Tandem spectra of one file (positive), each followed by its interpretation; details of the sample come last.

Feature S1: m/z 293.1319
**20-100%** 144.0481 [C6H10NOS+ (loss of C9H11NO)] / 221.1111 [C12H17N2S+ (loss of C3H4O2)] / 293.1322 [C15H21N2O2S+ (precursor)]
**0-20%** 56.0504 / 75.0271 [C3H7S+] / 90.0379 [C3H8NS+] / 110.0606 [C6H8NO+ (loss of C9H13NOS)] / 116.0534 [C5H10NS+ (loss of C10H11NO2)] / 147.0919 / 275.1215 [C15H19N2OS+ (loss of H2O)]
Result: Tentative composition C15H21N2O2S+. It comes off at 142 s.

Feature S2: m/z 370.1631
**20-100%** 62.0609 [C2H8NO+] / 67.0550 [C5H7+] / 109.1018 [C8H13+] / 229.1439 [C12H21O4+ (loss of C2H8NO4P)] / 309.1102 [C12H22O7P+ (loss of C2H7NO)] / 334.1418 [C14H25NO6P+ (loss of 2 H2O)] / 352.1527 [C14H27NO7P+ (loss of H2O)]
**0-20%** 55.0552 / 57.0344 [C3H5O+] / 69.0708 [C5H9+] / 70.0659 [C4H8N+] / 72.0815 [C4H10N+] / 81.0706 [C6H9+] / 83.0863 [C6H11+] / 84.0816 [C5H10N+] / 86.0972 [C5H12N+] / 91.0549 [C7H7+] / 93.0705 [C7H9+] / 95.0862 [C7H11+] / 98.9849 [H4O4P+] / 101.0603 / 105.0706 / 107.0857 / 119.0857 [C9H11+] / 129.1026 / 135.1174 [C10H15+] / 147.1178 [C11H15+] / 148.1207 / 155.0105 [C3H8O5P+] / 155.1071 [C9H15O2+] / 161.1328 [C12H17+] / 162.1364 / 173.1177 [C9H17O3+ (loss of C5H12NO5P)] / 180.1383 [C11H18NO+ (loss of C3H11O7P)] / 198.1489 / 370.1645 [C14H29NO8P+ (precursor)]
Result: A weak lead: LPE 9:1;O, C14H28NO8P, [M+H]+. It comes off at 138 s.

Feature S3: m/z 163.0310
**20-100%** 128.0625 [C10H8+•] / 139.9825 / 163.0313 [C10H8Cl+ (precursor)]
**0-20%** 80.9458 / 98.9562 / 103.0549 [C8H7+ (loss of C2HCl)] / 116.9667 / 127.0545 / 140.0301 / 145.0652 / 155.0607
Result: Likely formula C10H7Cl ([M+H]+, ion C10H8Cl+). A better scan would help confirm this. It comes off at 135 s.
Ranked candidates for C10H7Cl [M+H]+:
1-Chloronaphthalene, Clc1cccc2ccccc12 (0.30)
2-Chloronaphthalene, Clc1ccc2ccccc2c1 (0.09)
none of these (0.61)

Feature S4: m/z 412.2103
**20-100%** 86.0971 [C5H12N+] / 104.1076 [C5H14NO+] / 125.0002 [C2H6O4P+] / 184.0738 [C5H15NO4P+] / 412.2100 [C17H35NO8P+ (precursor)]
**0-20%** 60.0816 [C3H10N+] / 67.0550 [C5H7+] / 70.0659 / 71.0737 / 98.9847 / 109.1016 [C8H13+] / 229.1439 / 394.1995 [C17H33NO7P+ (loss of H2O)]
Result: A weak lead: LPC 9:1;O, C17H34NO8P, [M+H]+. It comes off at 138 s.

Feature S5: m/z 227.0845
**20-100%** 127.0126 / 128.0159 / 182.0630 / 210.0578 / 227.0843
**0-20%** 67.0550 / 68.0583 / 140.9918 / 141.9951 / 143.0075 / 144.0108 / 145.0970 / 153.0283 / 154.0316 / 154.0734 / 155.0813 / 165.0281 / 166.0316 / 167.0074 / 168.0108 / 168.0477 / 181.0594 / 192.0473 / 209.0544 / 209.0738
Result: Likely iron adduct ion: FeC9H19N2O+. It comes off at 134 s.

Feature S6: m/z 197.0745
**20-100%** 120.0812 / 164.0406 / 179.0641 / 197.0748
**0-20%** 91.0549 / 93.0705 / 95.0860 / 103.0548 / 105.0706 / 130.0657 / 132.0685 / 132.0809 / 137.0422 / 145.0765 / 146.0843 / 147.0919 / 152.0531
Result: Precursor loses H2O to 179.0641. Tentative formulas, best first: C9H13N2OS+, score 0.82. If right, neutral C9H12N2OS, [M+H]+. If C9H13N2OS+: fragments: 179.0641 C9H11N2S+, 152.0531 C8H10NS+, 147.0919 C9H11N2+, 137.0422 C8H9S+, 120.0812 C8H10N+, 93.0705 C7H9+. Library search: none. It comes off at 136 s.

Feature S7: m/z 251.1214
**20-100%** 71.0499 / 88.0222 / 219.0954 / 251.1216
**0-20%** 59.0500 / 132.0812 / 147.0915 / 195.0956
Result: Tentative formulas, best first: C13H19N2OS+, score 0.77. If right, neutral C13H18N2OS, [M+H]+. If C13H19N2OS+: fragment formulas: 219.0954 C12H15N2S+, 195.0956 C10H15N2S+, 132.0812 C9H10N+, 88.0222 C3H6NS+, 71.0499 C4H7O+. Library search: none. It comes off at 143 s.

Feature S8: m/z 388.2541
**20-100%** 70.0659 / 72.0815 / 84.0815 / 86.0971 / 89.0604 [C4H9O2+] / 110.0718 / 129.1026 / 133.0864 [C6H13O3+] / 177.1125 [C8H17O4+] / 371.2279 [C16H35O9+ (loss of NH3)]
**0-20%** 55.0551 [C4H7+] / 56.0503 / 60.0453 / 69.0708 / 71.0694 / 83.0609 / 84.0452 / 87.0448 / 87.0561 / 87.1002 / 102.0558 / 120.0813 / 122.0278 / 127.0868 / 136.0762 / 159.1137 / 169.1339 / 173.0926 / 173.1286 / 212.1051 / 221.1384 / 223.0713 / 239.0832 / 283.1751 / 321.8729 / 371.1258
Result: The ion is C16H38NO9+. Likely class: Organooxygen compounds. A better scan would help confirm this. It comes off at 135 s.

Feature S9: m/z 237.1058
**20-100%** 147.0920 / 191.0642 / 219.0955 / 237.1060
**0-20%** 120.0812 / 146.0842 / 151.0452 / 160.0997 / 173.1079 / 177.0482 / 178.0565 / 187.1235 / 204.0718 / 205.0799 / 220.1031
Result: Precursor loses H2O to 219.0955, CH4O to 205.0799, C2H6O to 191.0642. Tentative formulas, best first: C12H17N2OS+, score 0.78. If right, neutral C12H16N2OS, [M+H]+. If C12H17N2OS+: peaks explained: 219.0955 C12H15N2S+, 205.0799 C11H13N2S+, 191.0642 C10H11N2S+, 187.1235 C12H15N2+, 177.0482 C9H9N2S+, 173.1079 C11H13N2+, 147.0920 C9H11N2+. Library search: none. It comes off at 144 s.

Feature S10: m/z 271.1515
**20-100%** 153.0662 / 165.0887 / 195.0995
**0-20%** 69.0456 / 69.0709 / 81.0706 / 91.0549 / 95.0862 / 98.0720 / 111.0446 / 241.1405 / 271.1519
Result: Fragments with one fitting formula: 91.0549 C7H7+, 69.0456 C3H5N2+. Tentative formulas, best first: C10H19N6O3+, score 0.18. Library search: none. It comes off at 141 s.

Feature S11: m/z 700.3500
**20-100%** 70.0659 [C4H8N+] / 86.0971 [C5H12N+] / 244.1296 [C10H18N3O4+]
**0-20%** 56.0504 / 60.0453 / 72.0816 [C4H10N+] / 84.0451 [C4H6NO+] / 84.0815 [C5H10N+] / 88.0401 / 102.0556 / 110.0719 [C5H8N3+] / 120.0812 / 127.0869 [C6H11N2O+] / 129.1027 [C6H13N2O+] / 136.0760 / 155.0819 [C7H11N2O2+] / 183.1140 / 201.1240 [C9H17N2O3+] / 229.1187 [C10H17N2O4+] / 344.1455 / 429.2358 / 457.2303 / 700.3516 [C30H50N7O12+ (precursor)]
Result: Tentative composition C30H50N7O12+. It comes off at 136 s.

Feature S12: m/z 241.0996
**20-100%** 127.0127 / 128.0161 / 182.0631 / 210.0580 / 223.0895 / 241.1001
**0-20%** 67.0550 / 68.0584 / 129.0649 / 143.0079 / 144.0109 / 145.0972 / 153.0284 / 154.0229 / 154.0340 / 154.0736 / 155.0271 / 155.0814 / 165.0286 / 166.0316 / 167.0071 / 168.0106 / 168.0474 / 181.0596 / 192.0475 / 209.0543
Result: Likely iron adduct ion: FeC10H21N2O+. It comes off at 136 s.

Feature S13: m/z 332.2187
**20-100%** 72.0816 [C4H10N+] / 74.0608 [C3H8NO+] / 128.1074 [C7H14NO+] / 173.1289 [C8H17N2O2+ (loss of C7H13NO3)] / 201.1239 [C9H17N2O3+ (loss of C6H13NO2)] / 233.1499 [C10H21N2O4+ (loss of C5H9NO)]
**0-20%** 55.0551 [C4H7+] / 56.0503 [C3H6N+] / 58.0660 / 86.0971 [C5H12N+] / 111.0921 / 132.1023 [C6H14NO2+] / 138.0917 [C8H12NO+ (loss of C7H18N2O4)] / 155.1180 / 183.1133 / 187.1447 [C9H19N2O2+ (loss of C6H11NO3)] / 215.1393 [C10H19N2O3+ (loss of C5H11NO2)] / 243.1345 / 314.2080 [C15H28N3O4+ (loss of H2O)] / 332.2188 [C15H30N3O5+ (precursor)]
Result: Likely formula C15H29N3O5 ([M+H]+, ion C15H30N3O5+). It comes off at 134 s.
Ranked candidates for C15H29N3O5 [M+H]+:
Leu-Thr-Val, CC(C)CC(N)C(=O)NC(C(=O)NC(C(=O)O)C(C)C)C(C)O (0.07)
Val-Thr-Leu, CC(C)CC(NC(=O)C(NC(=O)C(N)C(C)C)C(C)O)C(=O)O (0.07)
none of these (0.86)

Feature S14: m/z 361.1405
**20-100%** 60.0453 [C2H6NO+] / 84.0815 [C5H10N+] / 86.0971 [C5H12N+] / 120.0812 [C8H10N+] / 129.1026 [C6H13N2O+] / 173.1289 / 213.1028 [C13H13N2O+ (loss of C5H8O5)] / 255.1132 [C15H15N2O2+ (loss of C3H6O4)] / 273.1237 [C15H17N2O3+ (loss of C3H4O3)] / 283.1080 [C16H15N2O3+ (loss of C2H6O3)] / 301.1186 [C16H17N2O4+ (loss of C2H4O2)] / 333.1448 [C17H21N2O5+ (loss of CO)] / 361.1400 [C18H21N2O6+ (precursor)]
**0-20%** 70.0295 / 70.0659 / 87.0560 [C3H7N2O+] / 128.1074 [C7H14NO+] / 132.1023 [C6H14NO2+] / 178.0867 [C10H12NO2+ (loss of C8H9NO4)] / 185.1078 [C12H13N2+ (loss of C6H8O6)] / 199.0871 [C12H11N2O+ (loss of C6H10O5)] / 199.1236 [C13H15N2+ (loss of C5H6O6)] / 200.0949 [C12H12N2O+•] / 201.1239 / 209.0925 [C10H13N2O3+ (loss of C8H8O3)] / 214.1100 / 226.1192 / 227.0847 / 227.1190 [C14H15N2O+ (loss of C4H6O5)] / 228.0891 / 241.0975 [C14H13N2O2+ (loss of C4H8O4)] / 244.1294 / 271.1086 [C15H15N2O3+ (loss of C3H6O3)] / 279.1711 / 315.1344 [C17H19N2O4+ (loss of CH2O2)] / 343.1291
Result: Tentative composition C18H21N2O6+. A better scan would help confirm this. It comes off at 139 s.

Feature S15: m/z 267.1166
**20-100%** 146.0604 [C9H8NO+ (loss of C4H11NOS)] / 161.0713 [C9H9N2O+ (loss of C4H10OS)] / 162.0792 [C9H10N2O+•] / 175.0870 [C10H11N2O+ (loss of C3H8OS)] / 203.1185 [C12H15N2O+ (loss of CH4OS)] / 267.1165 [C13H19N2O2S+ (precursor)]
**0-20%** 87.0270 [C4H7S+ (loss of C9H12N2O2)] / 89.0429 / 98.9848 / 105.0375 [C4H9OS+ (loss of C9H10N2O)] / 118.0656 / 119.0735 / 120.0812 [C8H10N+ (loss of C5H9NO2S)] / 132.0811 / 140.9951 / 145.0527 / 147.0555 [C8H7N2O+ (loss of C5H12OS)] / 160.1124 [C11H14N+ (loss of C2H5NO2S)] / 163.0866 / 168.9901 / 201.1027 [C12H13N2O+ (loss of CH6OS)] / 204.1262
Result: Tentative composition C13H19N2O2S+. A better scan would help confirm this. It comes off at 132 s.

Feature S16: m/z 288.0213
**20-100%** 92.0501 [C6H6N+ (loss of C4H5ClN2O3S)] / 93.0534 / 108.0449 [C6H6NO+ (loss of C4H5ClN2O2S)] / 109.0483 / 156.0117 [C6H6NO2S+ (loss of C4H5ClN2O)] / 157.0153 / 288.0208 [C10H11ClN3O3S+ (precursor)]
**0-20%** 65.0394 [C5H5+] / 66.0427 / 68.0503 [C4H6N+] / 69.0536 / 78.0346 / 79.0185 / 80.0502 / 96.0452 / 110.0605 [C6H8NO+ (loss of C4H3ClN2O2S)] / 111.0639 / 132.0140 / 133.0180 / 158.0070 / 159.0107 [C4H5N3O2S+•] / 186.1134
Result: Tentative composition C10H11ClN3O3S+. A better scan would help confirm this. It comes off at 143 s.

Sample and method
Source: Mus musculus
Mass spectrometer: Q Exactive Plus
Health: healthy
Treatment: uninfected control
Method: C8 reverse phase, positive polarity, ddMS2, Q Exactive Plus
Material: lung tissue
Extract: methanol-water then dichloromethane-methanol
Latitude and longitude as deposited: 35.19 N, 97.44 W
Project: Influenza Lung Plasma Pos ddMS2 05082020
